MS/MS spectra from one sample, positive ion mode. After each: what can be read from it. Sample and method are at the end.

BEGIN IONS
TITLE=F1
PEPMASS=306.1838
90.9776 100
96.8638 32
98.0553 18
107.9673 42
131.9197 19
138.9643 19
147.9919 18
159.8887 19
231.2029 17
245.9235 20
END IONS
The ion is C16H29KNO2+. Another ion of the same compound would help confirm this. Much of the strong signal is not assigned to this ion. Energy setting: 30.

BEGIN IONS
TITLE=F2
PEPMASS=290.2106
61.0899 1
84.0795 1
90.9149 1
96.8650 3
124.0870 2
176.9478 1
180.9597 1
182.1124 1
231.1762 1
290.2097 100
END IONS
The ion is C16H29NNaO2+. Another ion of the same compound would help confirm this. Energy setting: 30.

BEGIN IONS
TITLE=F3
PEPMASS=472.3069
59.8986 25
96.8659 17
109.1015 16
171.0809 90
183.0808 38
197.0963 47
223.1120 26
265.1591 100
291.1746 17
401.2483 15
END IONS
[M+NH4]+ of C28H38O5; best candidate, uncertain: withanolide B, CC1=C(C)C(=O)OC(C(C)C2CCC3C4C5OC5C5(O)CC=CC(=O)C5(C)C4CCC23C)C1. Energy setting: 30.
Fragment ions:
  401.2483: C28H33O2+ (loss of H9NO3)
  265.1591: C19H21O+
  223.1120: C16H15O+
  197.0963: C14H13O+
  183.0808: C13H11O+
  171.0809: C12H11O+
  109.1015: C8H13+
Candidates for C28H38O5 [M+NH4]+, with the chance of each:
  0.60 withanolide B, CC1=C(C)C(=O)OC(C(C)C2CCC3C4C5OC5C5(O)CC=CC(=O)C5(C)C4CCC23C)C1
  0.05 CC1=C(C)C(=O)OC(C(C)C2(O)CCC3C4CC5OC56CC=CC(=O)C6(C)C4CCC32C)C1
  0.35 not listed

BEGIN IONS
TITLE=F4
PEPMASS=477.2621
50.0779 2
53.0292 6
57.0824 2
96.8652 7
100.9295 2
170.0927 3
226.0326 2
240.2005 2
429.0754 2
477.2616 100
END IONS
The ion is C28H38NaO5+. Another ion of the same compound would help confirm this. Energy setting: 30.

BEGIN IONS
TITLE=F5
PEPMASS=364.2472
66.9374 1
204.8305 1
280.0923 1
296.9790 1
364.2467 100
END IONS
Best ion formula, uncertain: C19H35NNaO4+. Another ion of the same compound would help confirm this. Energy setting: 30.

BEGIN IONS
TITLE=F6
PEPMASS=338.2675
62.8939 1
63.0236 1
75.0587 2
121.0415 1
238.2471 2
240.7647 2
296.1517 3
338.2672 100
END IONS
The ion is C18H37NNaO3+. Another ion of the same compound would help confirm this. Energy setting: 30.

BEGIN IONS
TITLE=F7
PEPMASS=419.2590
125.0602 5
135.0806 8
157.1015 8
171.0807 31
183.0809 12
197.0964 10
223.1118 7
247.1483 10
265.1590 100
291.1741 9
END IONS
Best ion formula, uncertain: C28H35O3+. Energy setting: 30.

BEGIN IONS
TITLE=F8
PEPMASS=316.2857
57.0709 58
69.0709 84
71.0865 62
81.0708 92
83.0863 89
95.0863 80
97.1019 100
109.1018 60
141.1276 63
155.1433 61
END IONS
Likely formula C18H34O3 ([M+NH4]+, ion C18H38NO3+). Energy setting: 30.
Fragment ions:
  155.1433: C10H19O+
  141.1276: C9H17O+
  109.1018: C8H13+
  97.1019: C7H13+
  95.0863: C7H11+
  83.0863: C6H11+
  81.0708: C6H9+
  71.0865: C5H11+
  69.0709: C5H9+
  57.0709: C4H9+
Candidates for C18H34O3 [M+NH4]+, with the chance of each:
  0.30 FA 18:1+1O, CCCCCCCCC1OC1CCCCCCCC(=O)O
  0.09 10-Oxooctadecanoic acid, CCCCCCCCC(=O)CCCCCCCCC(=O)O
  0.61 not listed
